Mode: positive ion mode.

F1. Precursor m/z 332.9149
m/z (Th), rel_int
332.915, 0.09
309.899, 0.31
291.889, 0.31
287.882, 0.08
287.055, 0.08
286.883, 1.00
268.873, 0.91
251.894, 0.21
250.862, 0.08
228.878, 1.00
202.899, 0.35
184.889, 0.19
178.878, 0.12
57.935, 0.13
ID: Likely inorganic or metal-containing ion. It comes off at 12.1 min.

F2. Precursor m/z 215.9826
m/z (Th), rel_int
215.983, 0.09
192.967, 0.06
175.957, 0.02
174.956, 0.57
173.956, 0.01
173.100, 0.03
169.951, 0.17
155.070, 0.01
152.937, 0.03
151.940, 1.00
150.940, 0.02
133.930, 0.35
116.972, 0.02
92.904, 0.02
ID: Likely inorganic or metal-containing ion. It comes off at 12.2 min.

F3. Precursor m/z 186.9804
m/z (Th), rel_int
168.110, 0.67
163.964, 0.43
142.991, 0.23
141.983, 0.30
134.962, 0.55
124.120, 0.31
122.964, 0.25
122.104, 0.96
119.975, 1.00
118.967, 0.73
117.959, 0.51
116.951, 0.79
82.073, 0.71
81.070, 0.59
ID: Likely inorganic or metal-containing ion. This scan alone may not settle the call. It comes off at 12.1 min.

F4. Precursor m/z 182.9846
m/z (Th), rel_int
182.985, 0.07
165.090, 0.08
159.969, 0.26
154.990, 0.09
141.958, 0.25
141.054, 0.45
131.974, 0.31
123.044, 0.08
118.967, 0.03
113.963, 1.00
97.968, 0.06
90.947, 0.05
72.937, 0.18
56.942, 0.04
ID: Likely inorganic or metal-containing ion. It comes off at 12.3 min.

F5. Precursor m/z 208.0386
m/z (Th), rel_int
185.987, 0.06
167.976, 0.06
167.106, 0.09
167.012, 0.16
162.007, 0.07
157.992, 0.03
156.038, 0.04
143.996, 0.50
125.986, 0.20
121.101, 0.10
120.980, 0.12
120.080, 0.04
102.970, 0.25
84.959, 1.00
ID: Probably not a sample metabolite as such: calcium adduct ion, CaC7H10N3O2+. It comes off at 12.4 min.

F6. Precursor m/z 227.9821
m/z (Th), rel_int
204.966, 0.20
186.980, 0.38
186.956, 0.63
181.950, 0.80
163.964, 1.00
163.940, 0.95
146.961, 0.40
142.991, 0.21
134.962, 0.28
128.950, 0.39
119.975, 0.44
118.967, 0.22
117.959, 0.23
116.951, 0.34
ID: Likely inorganic or metal-containing ion. It comes off at 12.4 min.

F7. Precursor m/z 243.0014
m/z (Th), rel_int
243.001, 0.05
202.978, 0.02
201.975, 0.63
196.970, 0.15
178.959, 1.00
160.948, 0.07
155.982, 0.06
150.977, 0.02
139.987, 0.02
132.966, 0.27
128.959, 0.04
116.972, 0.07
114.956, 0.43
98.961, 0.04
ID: Likely inorganic or metal-containing ion. It comes off at 12.1 min.

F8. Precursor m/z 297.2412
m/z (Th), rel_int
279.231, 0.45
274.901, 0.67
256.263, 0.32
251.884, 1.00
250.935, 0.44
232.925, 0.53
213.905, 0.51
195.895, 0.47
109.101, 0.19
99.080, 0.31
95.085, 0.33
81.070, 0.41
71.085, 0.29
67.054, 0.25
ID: Ion formula C18H33O3+; adduct and structure open. Much of the strong signal is not assigned to this ion. It comes off at 12.3 min.

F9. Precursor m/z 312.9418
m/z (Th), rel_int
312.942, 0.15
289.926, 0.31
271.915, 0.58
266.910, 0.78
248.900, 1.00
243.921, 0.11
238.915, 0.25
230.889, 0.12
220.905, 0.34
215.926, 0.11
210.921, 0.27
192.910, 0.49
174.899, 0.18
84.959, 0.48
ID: Likely inorganic or metal-containing ion. It comes off at 12.2 min.

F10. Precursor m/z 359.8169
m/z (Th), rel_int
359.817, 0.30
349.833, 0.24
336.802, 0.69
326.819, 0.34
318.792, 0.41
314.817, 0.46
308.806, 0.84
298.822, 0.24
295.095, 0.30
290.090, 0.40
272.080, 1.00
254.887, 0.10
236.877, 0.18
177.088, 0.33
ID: Likely inorganic or metal-containing ion. It comes off at 12.3 min.

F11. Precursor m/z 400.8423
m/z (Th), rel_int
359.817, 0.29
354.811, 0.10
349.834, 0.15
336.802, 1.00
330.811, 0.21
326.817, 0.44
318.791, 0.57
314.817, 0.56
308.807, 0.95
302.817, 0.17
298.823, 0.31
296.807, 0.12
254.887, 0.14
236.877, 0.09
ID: Likely inorganic or metal-containing ion. It comes off at 12.4 min.

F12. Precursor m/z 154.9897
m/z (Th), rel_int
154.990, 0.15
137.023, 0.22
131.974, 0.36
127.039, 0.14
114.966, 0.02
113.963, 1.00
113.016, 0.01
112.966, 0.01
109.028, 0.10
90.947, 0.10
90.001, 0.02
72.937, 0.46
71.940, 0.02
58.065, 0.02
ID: Likely inorganic or metal-containing ion. It comes off at 12.2 min.

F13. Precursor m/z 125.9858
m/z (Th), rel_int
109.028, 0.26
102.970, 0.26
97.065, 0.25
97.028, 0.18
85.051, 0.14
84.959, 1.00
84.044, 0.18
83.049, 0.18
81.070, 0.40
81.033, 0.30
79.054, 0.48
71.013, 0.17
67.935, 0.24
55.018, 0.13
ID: No formula scored well. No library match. It comes off at 12.4 min.

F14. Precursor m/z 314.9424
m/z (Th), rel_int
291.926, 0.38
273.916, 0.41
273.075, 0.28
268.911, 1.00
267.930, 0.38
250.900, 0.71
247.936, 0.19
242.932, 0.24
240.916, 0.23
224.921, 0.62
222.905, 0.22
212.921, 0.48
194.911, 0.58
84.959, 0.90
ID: Likely inorganic or metal-containing ion. It comes off at 12.2 min.

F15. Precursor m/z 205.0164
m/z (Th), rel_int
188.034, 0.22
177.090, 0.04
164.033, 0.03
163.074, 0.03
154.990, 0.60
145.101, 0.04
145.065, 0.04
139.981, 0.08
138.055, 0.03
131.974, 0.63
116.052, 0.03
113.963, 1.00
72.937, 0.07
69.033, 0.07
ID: Probably not a sample metabolite as such: iron adduct ion, FeC7H9N4+. It comes off at 12.2 min.

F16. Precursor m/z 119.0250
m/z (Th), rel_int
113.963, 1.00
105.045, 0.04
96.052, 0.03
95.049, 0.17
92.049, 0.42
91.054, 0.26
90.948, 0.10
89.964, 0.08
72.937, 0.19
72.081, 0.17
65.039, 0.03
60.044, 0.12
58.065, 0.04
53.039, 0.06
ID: By mass alone: 53.039 C4H5+. No formula scored well. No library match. It comes off at 12.4 min.

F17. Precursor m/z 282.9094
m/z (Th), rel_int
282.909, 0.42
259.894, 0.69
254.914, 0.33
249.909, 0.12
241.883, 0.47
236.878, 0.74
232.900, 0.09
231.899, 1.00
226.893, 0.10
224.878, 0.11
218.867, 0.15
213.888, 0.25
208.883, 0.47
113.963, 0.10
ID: Likely inorganic or metal-containing ion. It comes off at 12.3 min.

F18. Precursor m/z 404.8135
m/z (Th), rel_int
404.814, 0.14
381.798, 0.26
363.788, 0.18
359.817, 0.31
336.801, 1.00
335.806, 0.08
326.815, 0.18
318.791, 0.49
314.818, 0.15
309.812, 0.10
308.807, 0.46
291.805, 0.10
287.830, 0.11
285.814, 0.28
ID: Likely inorganic or metal-containing ion. It comes off at 12.4 min.

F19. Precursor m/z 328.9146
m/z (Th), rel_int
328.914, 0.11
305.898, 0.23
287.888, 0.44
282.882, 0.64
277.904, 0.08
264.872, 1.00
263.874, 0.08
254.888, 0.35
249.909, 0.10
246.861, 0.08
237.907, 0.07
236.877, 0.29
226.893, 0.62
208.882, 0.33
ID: Likely inorganic or metal-containing ion. It comes off at 12.2 min.

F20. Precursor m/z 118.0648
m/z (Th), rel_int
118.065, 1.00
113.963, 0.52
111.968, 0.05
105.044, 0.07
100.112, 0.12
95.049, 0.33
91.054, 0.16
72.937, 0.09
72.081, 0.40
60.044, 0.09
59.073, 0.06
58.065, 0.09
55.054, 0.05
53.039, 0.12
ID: Ion formula C8H8N+; adduct and structure open. It comes off at 12.3 min.

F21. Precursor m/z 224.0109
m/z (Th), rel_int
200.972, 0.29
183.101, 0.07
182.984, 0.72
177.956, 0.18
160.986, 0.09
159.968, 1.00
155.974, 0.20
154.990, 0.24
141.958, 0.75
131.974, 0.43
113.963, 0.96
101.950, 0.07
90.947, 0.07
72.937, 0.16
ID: Likely inorganic or metal-containing ion. It comes off at 12.2 min.

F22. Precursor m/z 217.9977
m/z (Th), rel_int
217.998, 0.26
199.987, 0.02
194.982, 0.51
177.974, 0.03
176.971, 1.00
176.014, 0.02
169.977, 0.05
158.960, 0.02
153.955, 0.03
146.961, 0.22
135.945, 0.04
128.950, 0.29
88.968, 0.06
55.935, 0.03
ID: Likely inorganic or metal-containing ion. It comes off at 12.4 min.

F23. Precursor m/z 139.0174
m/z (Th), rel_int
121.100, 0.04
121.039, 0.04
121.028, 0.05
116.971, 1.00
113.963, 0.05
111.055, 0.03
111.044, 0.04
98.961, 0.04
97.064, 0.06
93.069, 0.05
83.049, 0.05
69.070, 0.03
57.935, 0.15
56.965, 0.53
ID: Likely inorganic or metal-containing ion. It comes off at 12.2 min.

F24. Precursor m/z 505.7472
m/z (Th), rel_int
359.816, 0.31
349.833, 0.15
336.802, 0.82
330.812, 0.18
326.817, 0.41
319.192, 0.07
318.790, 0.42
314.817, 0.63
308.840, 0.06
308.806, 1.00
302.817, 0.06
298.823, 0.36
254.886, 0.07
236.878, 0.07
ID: Likely inorganic or metal-containing ion. It comes off at 12.4 min.

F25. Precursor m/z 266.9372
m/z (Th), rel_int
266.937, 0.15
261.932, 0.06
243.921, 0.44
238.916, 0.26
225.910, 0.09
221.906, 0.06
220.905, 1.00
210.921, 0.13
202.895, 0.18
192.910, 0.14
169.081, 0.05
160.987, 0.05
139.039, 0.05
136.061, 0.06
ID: Likely inorganic or metal-containing ion. It comes off at 12.2 min.

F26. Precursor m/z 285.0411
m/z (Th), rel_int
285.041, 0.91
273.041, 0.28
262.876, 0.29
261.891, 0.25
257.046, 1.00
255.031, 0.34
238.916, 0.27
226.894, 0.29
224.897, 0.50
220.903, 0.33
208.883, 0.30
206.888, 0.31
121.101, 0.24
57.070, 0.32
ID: Losses from the precursor: CO to 257.046, CH2O to 255.031. By mass alone: 57.070 C4H9+. No formula scored well. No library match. It comes off at 12.4 min.

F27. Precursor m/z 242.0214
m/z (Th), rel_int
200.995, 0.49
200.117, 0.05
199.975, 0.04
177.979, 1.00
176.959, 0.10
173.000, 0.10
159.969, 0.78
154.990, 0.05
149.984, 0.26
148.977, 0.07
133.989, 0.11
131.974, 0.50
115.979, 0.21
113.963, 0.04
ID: Likely inorganic or metal-containing ion. It comes off at 12.3 min.

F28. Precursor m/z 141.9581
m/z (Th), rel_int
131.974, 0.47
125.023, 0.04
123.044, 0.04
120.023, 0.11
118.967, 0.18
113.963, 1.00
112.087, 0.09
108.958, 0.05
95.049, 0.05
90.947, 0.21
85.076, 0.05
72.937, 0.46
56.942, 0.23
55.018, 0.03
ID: Likely inorganic or metal-containing ion. It comes off at 12.4 min.

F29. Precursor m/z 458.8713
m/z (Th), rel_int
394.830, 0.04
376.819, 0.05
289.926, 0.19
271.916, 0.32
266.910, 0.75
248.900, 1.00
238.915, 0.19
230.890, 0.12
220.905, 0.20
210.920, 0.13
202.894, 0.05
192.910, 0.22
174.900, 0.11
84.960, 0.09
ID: Likely inorganic or metal-containing ion. It comes off at 12.3 min.

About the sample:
Source: Alternaria
Acquired on: Q Exactive
Preparation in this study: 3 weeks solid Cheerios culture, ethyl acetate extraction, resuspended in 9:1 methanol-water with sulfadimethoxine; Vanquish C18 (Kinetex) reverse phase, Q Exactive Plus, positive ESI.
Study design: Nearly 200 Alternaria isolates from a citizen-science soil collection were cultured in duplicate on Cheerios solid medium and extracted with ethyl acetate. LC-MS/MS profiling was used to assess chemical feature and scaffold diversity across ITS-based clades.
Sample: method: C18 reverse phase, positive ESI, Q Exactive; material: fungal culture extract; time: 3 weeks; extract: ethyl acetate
Data set: Chemical and Genetic Fungal Diversity
Repository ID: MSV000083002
